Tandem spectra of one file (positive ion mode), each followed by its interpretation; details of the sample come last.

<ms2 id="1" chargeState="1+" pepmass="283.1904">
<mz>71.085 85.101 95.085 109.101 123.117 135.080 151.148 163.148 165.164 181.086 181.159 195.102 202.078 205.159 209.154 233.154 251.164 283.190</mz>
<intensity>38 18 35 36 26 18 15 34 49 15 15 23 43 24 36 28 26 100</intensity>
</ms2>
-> Best ion formula, uncertain: C16H27O4+. (p = 0.89). RT 575 s.
Peak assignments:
- 71.085 C5H11+
- 85.101 C6H13+ loss of C10H14O4
- 95.085 C7H11+ loss of C9H16O4
- 109.101 C8H13+ loss of C8H14O4
- 123.117 C9H15+ loss of C7H12O4
- 135.080 C9H11O+ loss of C7H16O3
- 151.148 C11H19+ loss of C5H8O4
- 163.148 C12H19+ loss of C4H8O4
- 165.164 C12H21+ loss of C4H6O4
- 181.086 C10H13O3+ loss of C6H14O
- 181.159 C12H21O+ loss of C4H6O3
- 195.102 C11H15O3+ loss of C5H12O
- 205.159 C14H21O+ loss of C2H6O3
- 209.154 C13H21O2+ loss of C3H6O2
- 233.154 C15H21O2+ loss of CH6O2
- 251.164 C15H23O3+ loss of CH4O
- 283.190 C16H27O4+ (precursor)

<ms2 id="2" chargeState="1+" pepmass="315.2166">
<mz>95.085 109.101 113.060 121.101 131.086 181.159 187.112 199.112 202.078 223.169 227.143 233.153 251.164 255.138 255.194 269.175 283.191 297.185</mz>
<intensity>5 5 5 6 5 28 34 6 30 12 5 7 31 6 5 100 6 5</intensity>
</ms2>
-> Best ion formula, uncertain: C17H31O5+. (p = 0.52). RT 577 s.
Peak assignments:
- 95.085 C7H11+
- 109.101 C8H13+
- 113.060 C6H9O2+
- 121.101 C9H13+ loss of C8H18O5
- 131.086 C10H11+ loss of C7H20O5
- 181.159 C12H21O+ loss of C5H10O4
- 199.112 C14H15O+ loss of C3H16O4
- 223.169 C14H23O2+ loss of C3H8O3
- 227.143 C16H19O+ loss of CH12O4
- 233.153 C15H21O2+ loss of C2H10O3
- 251.164 C15H23O3+ loss of C2H8O2
- 269.175 C15H25O4+ loss of C2H6O
- 283.191 C16H27O4+ loss of CH4O

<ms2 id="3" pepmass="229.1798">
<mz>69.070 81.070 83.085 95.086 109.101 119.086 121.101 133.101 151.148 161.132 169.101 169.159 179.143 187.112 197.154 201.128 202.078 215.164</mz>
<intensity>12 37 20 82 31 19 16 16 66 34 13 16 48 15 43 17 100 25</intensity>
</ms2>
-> C13H25O3+; most likely C13H24O3 as [M+H]+. No structure assigned. (p = 0.93). RT 577 s.
Peak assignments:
- 69.070 C5H9+ loss of C8H16O3
- 81.070 C6H9+ loss of C7H16O3
- 83.085 C6H11+ loss of C7H14O3
- 95.086 C7H11+ loss of C6H14O3
- 109.101 C8H13+ loss of C5H12O3
- 119.086 C9H11+ loss of C4H14O3
- 121.101 C9H13+ loss of C4H12O3
- 133.101 C10H13+ loss of C3H12O3
- 151.148 C11H19+ loss of C2H6O3
- 161.132 C12H17+ loss of CH8O3
- 169.159 C11H21O+ loss of C2H4O2
- 179.143 C12H19O+ loss of CH6O2
- 197.154 C12H21O2+ loss of CH4O
- 215.164 C12H23O3+ loss of CH2

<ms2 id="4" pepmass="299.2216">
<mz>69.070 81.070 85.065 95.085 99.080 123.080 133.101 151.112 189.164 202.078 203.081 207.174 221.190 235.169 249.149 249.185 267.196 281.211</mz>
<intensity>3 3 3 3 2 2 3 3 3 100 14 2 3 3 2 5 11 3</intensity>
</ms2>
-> The ion is C17H31O4+. A better scan would help confirm this. RT 579 s.

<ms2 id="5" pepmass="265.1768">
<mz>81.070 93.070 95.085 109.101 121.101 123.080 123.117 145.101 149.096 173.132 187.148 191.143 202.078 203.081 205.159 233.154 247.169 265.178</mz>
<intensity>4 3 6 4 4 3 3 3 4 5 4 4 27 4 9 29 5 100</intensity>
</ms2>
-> The ion is C14H26NaO3+. Another ion of the same compound would help confirm this. RT 580 s.

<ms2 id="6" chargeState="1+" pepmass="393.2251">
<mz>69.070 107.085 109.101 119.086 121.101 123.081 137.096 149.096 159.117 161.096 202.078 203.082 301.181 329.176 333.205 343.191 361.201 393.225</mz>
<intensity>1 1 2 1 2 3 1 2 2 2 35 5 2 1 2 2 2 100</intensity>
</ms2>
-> Best ion formula, uncertain: C20H34NaO6+. Another ion of the same compound would help confirm this. RT 581 s.

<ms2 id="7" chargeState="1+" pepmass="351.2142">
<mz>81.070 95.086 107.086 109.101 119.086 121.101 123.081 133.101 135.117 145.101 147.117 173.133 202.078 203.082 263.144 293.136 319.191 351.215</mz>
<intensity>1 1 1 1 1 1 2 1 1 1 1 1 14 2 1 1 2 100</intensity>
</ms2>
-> Best ion formula, uncertain: C18H32NaO5+. RT 581 s.

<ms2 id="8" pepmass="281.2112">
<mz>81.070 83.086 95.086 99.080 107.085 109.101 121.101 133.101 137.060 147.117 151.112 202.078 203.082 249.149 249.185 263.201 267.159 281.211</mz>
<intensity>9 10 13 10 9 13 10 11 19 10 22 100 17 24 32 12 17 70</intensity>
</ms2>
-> C17H29O3+; most likely C17H28O3 as [M+H]+. No structure assigned. RT 582 s.

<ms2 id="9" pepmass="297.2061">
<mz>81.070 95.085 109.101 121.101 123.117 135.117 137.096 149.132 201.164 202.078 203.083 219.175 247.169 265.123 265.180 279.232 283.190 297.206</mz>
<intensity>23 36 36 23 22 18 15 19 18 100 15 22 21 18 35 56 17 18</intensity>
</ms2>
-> The ion is C17H29O4+. (p = 0.91). RT 585 s.
Peak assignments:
- 81.070 C6H9+
- 95.085 C7H11+
- 109.101 C8H13+ loss of C9H16O4
- 121.101 C9H13+ loss of C8H16O4
- 123.117 C9H15+ loss of C8H14O4
- 135.117 C10H15+ loss of C7H14O4
- 137.096 C9H13O+ loss of C8H16O3
- 149.132 C11H17+ loss of C6H12O4
- 201.164 C15H21+ loss of C2H8O4
- 219.175 C15H23O+ loss of C2H6O3
- 247.169 C16H23O2+ loss of CH6O2
- 265.180 C16H25O3+ loss of CH4O
- 283.190 C16H27O4+ loss of CH2
- 297.206 C17H29O4+ (precursor)

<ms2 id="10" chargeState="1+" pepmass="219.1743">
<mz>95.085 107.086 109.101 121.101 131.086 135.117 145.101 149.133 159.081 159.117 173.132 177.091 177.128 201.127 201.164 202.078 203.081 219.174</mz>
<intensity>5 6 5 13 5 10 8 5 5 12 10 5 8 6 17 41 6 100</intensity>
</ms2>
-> The ion is C15H23O+. (p = 1.00). RT 586 s.
Peak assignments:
- 95.085 C7H11+ loss of C8H12O
- 107.086 C8H11+ loss of C7H12O
- 109.101 C8H13+ loss of C7H10O
- 121.101 C9H13+ loss of C6H10O
- 131.086 C10H11+ loss of C5H12O
- 135.117 C10H15+ loss of C5H8O
- 145.101 C11H13+ loss of C4H10O
- 149.133 C11H17+ loss of C4H6O
- 159.117 C12H15+ loss of C3H8O
- 173.132 C13H17+ loss of C2H6O
- 177.128 C12H17O+ loss of C3H6
- 201.164 C15H21+ loss of H2O
- 219.174 C15H23O+ (precursor)

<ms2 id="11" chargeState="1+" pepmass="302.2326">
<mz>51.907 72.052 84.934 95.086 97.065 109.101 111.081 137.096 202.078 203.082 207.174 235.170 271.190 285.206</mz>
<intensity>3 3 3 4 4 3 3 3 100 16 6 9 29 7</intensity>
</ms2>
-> C16H32NO4+; most likely C16H28O4 as [M+NH4]+. No structure assigned. RT 586 s.

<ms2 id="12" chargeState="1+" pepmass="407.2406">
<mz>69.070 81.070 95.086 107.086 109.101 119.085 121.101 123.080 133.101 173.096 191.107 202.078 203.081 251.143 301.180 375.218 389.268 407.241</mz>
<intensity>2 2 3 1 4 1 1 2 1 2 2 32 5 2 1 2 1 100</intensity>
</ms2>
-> Low-mass fragments fit 123.080 C8H11O+, 109.101 C8H13+, 95.086 C7H11+, 81.070 C6H9+, 69.070 C5H9+. RT 586 s.

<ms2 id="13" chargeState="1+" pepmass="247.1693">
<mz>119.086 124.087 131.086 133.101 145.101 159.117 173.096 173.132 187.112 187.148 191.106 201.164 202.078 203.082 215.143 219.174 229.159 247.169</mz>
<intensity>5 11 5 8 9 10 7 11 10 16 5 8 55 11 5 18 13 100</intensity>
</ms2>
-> The ion is C16H23O2+. (p = 1.00). RT 586 s.
Peak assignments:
- 119.086 C9H11+ loss of C7H12O2
- 131.086 C10H11+ loss of C6H12O2
- 133.101 C10H13+ loss of C6H10O2
- 145.101 C11H13+ loss of C5H10O2
- 159.117 C12H15+ loss of C4H8O2
- 173.096 C12H13O+ loss of C4H10O
- 173.132 C13H17+ loss of C3H6O2
- 187.112 C13H15O+ loss of C3H8O
- 187.148 C14H19+ loss of C2H4O2
- 191.106 C12H15O2+ loss of C4H8
- 201.164 C15H21+ loss of CH2O2
- 215.143 C15H19O+ loss of CH4O
- 219.174 C15H23O+ loss of CO
- 229.159 C16H21O+ loss of H2O
- 247.169 C16H23O2+ (precursor)

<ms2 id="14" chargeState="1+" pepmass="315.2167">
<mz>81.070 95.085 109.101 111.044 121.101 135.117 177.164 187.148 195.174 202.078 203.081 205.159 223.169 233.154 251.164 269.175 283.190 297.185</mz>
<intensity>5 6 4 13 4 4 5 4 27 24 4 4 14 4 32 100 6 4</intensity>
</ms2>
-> C17H31O5+; most likely C17H30O5 as [M+H]+. No structure assigned. (p = 0.86). RT 588 s.
Peak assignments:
- 81.070 C6H9+
- 95.085 C7H11+
- 109.101 C8H13+
- 111.044 C6H7O2+
- 121.101 C9H13+ loss of C8H18O5
- 135.117 C10H15+ loss of C7H16O5
- 177.164 C13H21+ loss of C4H10O5
- 195.174 C13H23O+ loss of C4H8O4
- 223.169 C14H23O2+ loss of C3H8O3
- 251.164 C15H23O3+ loss of C2H8O2
- 269.175 C15H25O4+ loss of C2H6O
- 283.190 C16H27O4+ loss of CH4O

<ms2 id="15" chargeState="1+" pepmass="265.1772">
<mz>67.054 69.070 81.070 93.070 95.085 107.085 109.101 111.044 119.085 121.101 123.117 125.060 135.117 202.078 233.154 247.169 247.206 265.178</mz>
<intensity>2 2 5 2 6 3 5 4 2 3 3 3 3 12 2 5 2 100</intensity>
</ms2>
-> C14H26NaO3+; most likely C14H26O3 as [M+Na]+. No structure assigned. Another ion of the same compound would help confirm this. (p = 0.89). RT 589 s.
Peak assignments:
- 67.054 C5H7+ loss of C9H19NaO3
- 69.070 C5H9+ loss of C9H17NaO3
- 81.070 C6H9+ loss of C8H17NaO3
- 93.070 C7H9+ loss of C7H17NaO3
- 95.085 C7H11+ loss of C7H15NaO3
- 107.085 C8H11+ loss of C6H15NaO3
- 109.101 C8H13+ loss of C6H13NaO3
- 111.044 C6H7O2+ loss of C8H19NaO
- 119.085 C9H11+ loss of C5H15NaO3
- 121.101 C9H13+ loss of C5H13NaO3
- 123.117 C9H15+ loss of C5H11NaO3
- 125.060 C7H9O2+ loss of C7H17NaO
- 135.117 C10H15+ loss of C4H11NaO3
- 265.178 C14H26NaO3+ (precursor)

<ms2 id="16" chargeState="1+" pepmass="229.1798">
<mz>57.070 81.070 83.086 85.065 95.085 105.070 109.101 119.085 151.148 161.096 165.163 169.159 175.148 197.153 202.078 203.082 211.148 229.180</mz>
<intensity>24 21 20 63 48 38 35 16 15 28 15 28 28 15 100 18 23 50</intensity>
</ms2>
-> C13H25O3+; most likely C13H24O3 as [M+H]+. No structure assigned. (p = 0.93). RT 589 s.
Peak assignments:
- 57.070 C4H9+ loss of C9H16O3
- 81.070 C6H9+ loss of C7H16O3
- 83.086 C6H11+ loss of C7H14O3
- 85.065 C5H9O+ loss of C8H16O2
- 95.085 C7H11+ loss of C6H14O3
- 105.070 C8H9+ loss of C5H16O3
- 109.101 C8H13+ loss of C5H12O3
- 119.085 C9H11+ loss of C4H14O3
- 151.148 C11H19+ loss of C2H6O3
- 165.163 C12H21+ loss of CH2O2 + H2O
- 169.159 C11H21O+ loss of C2H4O2
- 175.148 C13H19+ loss of 3 H2O
- 197.153 C12H21O2+ loss of CH4O
- 229.180 C13H25O3+ (precursor)

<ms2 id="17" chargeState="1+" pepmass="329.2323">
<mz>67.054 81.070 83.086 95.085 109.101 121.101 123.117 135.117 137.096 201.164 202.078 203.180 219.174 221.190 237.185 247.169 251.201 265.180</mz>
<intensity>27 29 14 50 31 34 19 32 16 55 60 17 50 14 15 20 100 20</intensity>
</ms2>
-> C18H33O5+; most likely C18H32O5 as [M+H]+. No structure assigned. (p = 0.89). RT 590 s.
Peak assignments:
- 67.054 C5H7+
- 81.070 C6H9+
- 83.086 C6H11+
- 95.085 C7H11+
- 109.101 C8H13+
- 121.101 C9H13+
- 123.117 C9H15+
- 135.117 C10H15+ loss of C8H18O5
- 137.096 C9H13O+ loss of C9H20O4
- 201.164 C15H21+ loss of C3H12O5
- 203.180 C15H23+ loss of C3H10O5
- 219.174 C15H23O+ loss of C3H10O4
- 221.190 C15H25O+ loss of C3H8O4
- 237.185 C15H25O2+ loss of C3H8O3
- 247.169 C16H23O2+ loss of C2H10O3
- 251.201 C16H27O2+ loss of C2H6O3
- 265.180 C16H25O3+ loss of C2H8O2

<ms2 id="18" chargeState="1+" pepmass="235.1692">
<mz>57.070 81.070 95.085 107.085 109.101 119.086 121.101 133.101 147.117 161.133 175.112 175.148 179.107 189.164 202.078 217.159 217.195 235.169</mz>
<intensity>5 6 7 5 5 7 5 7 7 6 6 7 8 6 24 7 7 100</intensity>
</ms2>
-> The ion is C15H23O2+. (p = 1.00). RT 591 s.
Peak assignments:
- 57.070 C4H9+ loss of C11H14O2
- 81.070 C6H9+ loss of C9H14O2
- 95.085 C7H11+ loss of C8H12O2
- 107.085 C8H11+ loss of C7H12O2
- 109.101 C8H13+ loss of C7H10O2
- 119.086 C9H11+ loss of C6H12O2
- 121.101 C9H13+ loss of C6H10O2
- 133.101 C10H13+ loss of C5H10O2
- 147.117 C11H15+ loss of C4H8O2
- 161.133 C12H17+ loss of C3H6O2
- 175.112 C12H15O+ loss of C3H8O
- 175.148 C13H19+ loss of C2H4O2
- 179.107 C11H15O2+ loss of C4H8
- 189.164 C14H21+ loss of CH2O2
- 217.159 C15H21O+ loss of H2O
- 235.169 C15H23O2+ (precursor)

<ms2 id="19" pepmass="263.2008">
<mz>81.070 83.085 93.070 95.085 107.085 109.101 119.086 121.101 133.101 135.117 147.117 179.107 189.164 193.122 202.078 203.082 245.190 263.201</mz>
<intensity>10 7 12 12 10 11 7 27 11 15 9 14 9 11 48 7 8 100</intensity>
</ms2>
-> The ion is C17H27O2+. (p = 1.00). RT 592 s.
Peak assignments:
- 81.070 C6H9+ loss of C11H18O2
- 83.085 C6H11+ loss of C11H16O2
- 93.070 C7H9+ loss of C10H18O2
- 95.085 C7H11+ loss of C10H16O2
- 107.085 C8H11+ loss of C9H16O2
- 109.101 C8H13+ loss of C9H14O2
- 119.086 C9H11+ loss of C8H16O2
- 121.101 C9H13+ loss of C8H14O2
- 133.101 C10H13+ loss of C7H14O2
- 135.117 C10H15+ loss of C7H12O2
- 147.117 C11H15+ loss of C6H12O2
- 179.107 C11H15O2+ loss of C6H12
- 189.164 C14H21+ loss of C3H6O2
- 193.122 C12H17O2+ loss of C5H10
- 245.190 C17H25O+ loss of H2O
- 263.201 C17H27O2+ (precursor)

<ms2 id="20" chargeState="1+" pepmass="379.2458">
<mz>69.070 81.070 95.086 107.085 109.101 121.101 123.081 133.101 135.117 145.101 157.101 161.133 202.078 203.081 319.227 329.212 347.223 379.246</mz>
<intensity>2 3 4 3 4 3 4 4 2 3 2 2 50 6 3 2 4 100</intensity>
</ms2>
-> The ion is C20H36NaO5+. Another ion of the same compound would help confirm this. RT 592 s.

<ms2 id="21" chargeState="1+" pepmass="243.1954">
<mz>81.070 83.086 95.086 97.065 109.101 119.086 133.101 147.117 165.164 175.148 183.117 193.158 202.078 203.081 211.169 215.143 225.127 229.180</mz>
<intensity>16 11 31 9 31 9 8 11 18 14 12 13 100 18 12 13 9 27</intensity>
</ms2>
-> C14H27O3+; most likely C14H26O3 as [M+H]+. No structure assigned. (p = 0.87). RT 593 s.
Peak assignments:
- 81.070 C6H9+ loss of C8H18O3
- 83.086 C6H11+ loss of C8H16O3
- 95.086 C7H11+ loss of C7H16O3
- 97.065 C6H9O+ loss of C8H18O2
- 109.101 C8H13+ loss of C6H14O3
- 119.086 C9H11+ loss of C5H16O3
- 133.101 C10H13+ loss of C4H14O3
- 147.117 C11H15+ loss of C3H12O3
- 165.164 C12H21+ loss of C2H6O3
- 175.148 C13H19+ loss of CH8O3
- 193.158 C13H21O+ loss of CH6O2
- 211.169 C13H23O2+ loss of CH4O
- 229.180 C13H25O3+ loss of CH2

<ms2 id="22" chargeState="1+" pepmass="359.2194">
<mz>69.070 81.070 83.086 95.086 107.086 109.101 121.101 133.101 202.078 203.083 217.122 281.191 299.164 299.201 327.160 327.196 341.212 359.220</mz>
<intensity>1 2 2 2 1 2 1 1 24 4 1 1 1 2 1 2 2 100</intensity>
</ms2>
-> The ion is C20H32NaO4+. Another ion of the same compound would help confirm this. RT 594 s.

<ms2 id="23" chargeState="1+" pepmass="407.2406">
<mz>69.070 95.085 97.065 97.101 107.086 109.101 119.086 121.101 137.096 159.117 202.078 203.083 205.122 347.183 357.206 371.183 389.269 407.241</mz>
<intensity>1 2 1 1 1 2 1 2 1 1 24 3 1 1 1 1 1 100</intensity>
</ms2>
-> Low-mass fragments fit 121.101 C9H13+, 109.101 C8H13+, 95.085 C7H11+. Tentative formulas, best first: C21H36NaO6+, score 0.12. RT 594 s.

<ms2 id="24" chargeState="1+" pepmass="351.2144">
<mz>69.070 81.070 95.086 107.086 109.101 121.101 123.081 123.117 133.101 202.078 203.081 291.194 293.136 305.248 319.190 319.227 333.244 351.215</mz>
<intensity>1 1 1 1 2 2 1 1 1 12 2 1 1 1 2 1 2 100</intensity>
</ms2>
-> Best ion formula, uncertain: C18H32NaO5+. RT 595 s.

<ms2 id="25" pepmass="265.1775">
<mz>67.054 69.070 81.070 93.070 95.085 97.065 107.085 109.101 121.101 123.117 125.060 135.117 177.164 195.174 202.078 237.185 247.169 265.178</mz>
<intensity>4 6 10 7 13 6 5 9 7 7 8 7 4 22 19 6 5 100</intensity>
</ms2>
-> Low-mass fragments fit 123.117 C9H15+, 109.101 C8H13+, 97.065 C6H9O+, 95.085 C7H11+, 81.070 C6H9+, 69.070 C5H9+, 67.054 C5H7+. RT 595 s.

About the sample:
Listed for the study as a whole: Synechococcus, environmental samples
Acquired on: Orbitrap Exploris 480
Preparation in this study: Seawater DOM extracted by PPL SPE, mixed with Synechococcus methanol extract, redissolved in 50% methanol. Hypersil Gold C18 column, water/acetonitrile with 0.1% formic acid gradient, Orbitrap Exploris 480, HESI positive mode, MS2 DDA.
Material: DOM extract with medium algal extract (15 ug)
Method: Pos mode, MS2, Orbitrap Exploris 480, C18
Study: DOM Interlab Ring Trial LCMS - Lab 26
